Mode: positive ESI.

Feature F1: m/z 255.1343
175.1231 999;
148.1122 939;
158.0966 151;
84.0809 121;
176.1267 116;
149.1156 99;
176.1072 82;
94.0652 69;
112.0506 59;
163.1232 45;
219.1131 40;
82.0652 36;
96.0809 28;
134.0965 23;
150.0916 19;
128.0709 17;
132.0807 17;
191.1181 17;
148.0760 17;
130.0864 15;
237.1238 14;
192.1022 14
Tentatively pyrraline, NC(CCCCn1c(C=O)ccc1CO)C(=O)O (C12H18N2O4, [M+H]+). Class: Carboxylic acids and derivatives. It comes off at 4.3 min. Energy setting: 35.
Ranked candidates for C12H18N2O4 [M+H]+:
  0.69 pyrraline, NC(CCCCn1c(C=O)ccc1CO)C(=O)O
  0.04 NC(CCCCc1cc(CO)[nH]c1C=O)C(=O)O
  0.27 something else
Peak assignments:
  219.1131: C12H15N2O2+
  176.1072: C11H14NO+
  175.1231: C11H15N2+
  163.1232: C10H15N2+
  158.0966: C11H12N+
  148.1122: C10H14N+
  94.0652: C6H8N+
  84.0809: C5H10N+

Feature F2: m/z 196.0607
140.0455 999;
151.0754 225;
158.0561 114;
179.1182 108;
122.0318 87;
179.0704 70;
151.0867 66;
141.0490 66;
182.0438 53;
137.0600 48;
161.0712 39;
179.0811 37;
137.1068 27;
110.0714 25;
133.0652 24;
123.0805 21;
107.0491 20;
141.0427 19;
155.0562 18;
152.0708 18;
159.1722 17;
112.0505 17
Ion formula C9H10NO4+; adduct and structure open. A better scan would help confirm this. It comes off at 4.3 min. Energy setting: 35.

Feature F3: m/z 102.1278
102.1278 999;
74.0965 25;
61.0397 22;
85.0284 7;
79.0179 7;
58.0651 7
C6H16N+; most likely C6H15N as [M+H]+. No structure assigned. It comes off at 4.3 min. Energy setting: 35.

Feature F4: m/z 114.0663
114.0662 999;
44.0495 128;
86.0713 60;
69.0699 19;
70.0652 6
Likely Creatinine, CN1CC(=O)NC1=N (C4H7N3O, [M+H]+). It comes off at 4.3 min. Energy setting: 35.
Ranked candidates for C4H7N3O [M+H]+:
  0.79 Creatinine, CN1CC(=O)NC1=N
  0.21 something else
Peak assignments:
  114.0662: precursor
  86.0713: C3H8N3+
  44.0495: C2H6N+

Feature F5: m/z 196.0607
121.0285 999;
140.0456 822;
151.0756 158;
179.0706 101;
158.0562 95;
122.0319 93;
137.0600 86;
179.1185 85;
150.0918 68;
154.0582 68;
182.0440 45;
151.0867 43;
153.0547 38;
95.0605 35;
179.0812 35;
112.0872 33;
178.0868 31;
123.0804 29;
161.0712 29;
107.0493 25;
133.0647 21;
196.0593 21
Ion formula C9H10NO4+; adduct and structure open. It comes off at 4.3 min. Energy setting: 35.

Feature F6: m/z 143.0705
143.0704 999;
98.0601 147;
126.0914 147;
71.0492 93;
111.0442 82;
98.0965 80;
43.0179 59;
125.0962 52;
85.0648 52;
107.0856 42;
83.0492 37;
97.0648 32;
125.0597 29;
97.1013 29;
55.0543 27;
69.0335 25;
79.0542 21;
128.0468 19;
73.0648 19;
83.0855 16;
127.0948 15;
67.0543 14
C7H11O3+; most likely C7H10O3 as [M+H]+. No structure assigned. It comes off at 4.3 min. Energy setting: 35.
Ranked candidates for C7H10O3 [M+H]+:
  0.05 4-methoxy-5,5-dimethylfuran-2-one, COC1=CC(=O)OC1(C)C
  0.03 2,3-dimethoxycyclopent-2-en-1-one, COC1=C(OC)C(=O)CC1
  0.03 COC1=CC(=O)OCC1C (in silico)
  0.89 something else
Peak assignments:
  143.0704: precursor
  125.0597: C7H9O2+
  111.0442: C6H7O2+
  97.0648: C6H9O+
  85.0648: C5H9O+
  83.0492: C5H7O+
  79.0542: C6H7+
  73.0648: C4H9O+
  71.0492: C4H7O+
  69.0335: C4H5O+
  67.0543: C5H7+
  55.0543: C4H7+
  43.0179: C2H3O+

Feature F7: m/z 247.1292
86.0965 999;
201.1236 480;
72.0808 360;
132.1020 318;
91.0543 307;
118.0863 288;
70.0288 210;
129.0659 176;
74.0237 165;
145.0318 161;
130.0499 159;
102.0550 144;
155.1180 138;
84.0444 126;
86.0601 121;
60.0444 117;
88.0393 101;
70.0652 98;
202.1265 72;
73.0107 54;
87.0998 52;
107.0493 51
C10H19N2O5+; most likely C10H18N2O5 as [M+H]+. No structure assigned. It comes off at 4.3 min. Energy setting: 35.
Ranked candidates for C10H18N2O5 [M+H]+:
  0.30 Asp-Ile, CCC(C)C(NC(=O)C(N)CC(=O)O)C(=O)O
  0.18 aspartylleucine, CC(C)CC(NC(=O)C(N)CC(=O)O)C(=O)O
  0.52 something else
Peak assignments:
  201.1236: C9H17N2O3+
  155.1180: C8H15N2O+
  132.1020: C6H14NO2+
  130.0499: C5H8NO3+
  129.0659: C5H9N2O2+
  118.0863: C5H12NO2+
  107.0493: C7H7O+
  102.0550: C4H8NO2+
  91.0543: C7H7+
  88.0393: C3H6NO2+
  86.0965: C5H12N+
  86.0601: C4H8NO+
  84.0444: C4H6NO+
  74.0237: C2H4NO2+
  72.0808: C4H10N+
  70.0652: C4H8N+
  70.0288: C3H4NO+
  60.0444: C2H6NO+

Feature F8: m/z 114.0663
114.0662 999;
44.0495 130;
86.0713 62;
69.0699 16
C4H8N3O+; most likely C4H7N3O as [M+H]+. No structure assigned. It comes off at 4.3 min. Energy setting: 35.
Ranked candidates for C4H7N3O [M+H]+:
  0.36 Creatinine, CN1CC(=O)NC1=N
  0.64 something else
Peak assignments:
  114.0662: precursor
  86.0713: C3H8N3+
  44.0495: C2H6N+

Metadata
Mass spectrometer: Thermo Orbitrap Exploris 480
Run type: pooled QC
This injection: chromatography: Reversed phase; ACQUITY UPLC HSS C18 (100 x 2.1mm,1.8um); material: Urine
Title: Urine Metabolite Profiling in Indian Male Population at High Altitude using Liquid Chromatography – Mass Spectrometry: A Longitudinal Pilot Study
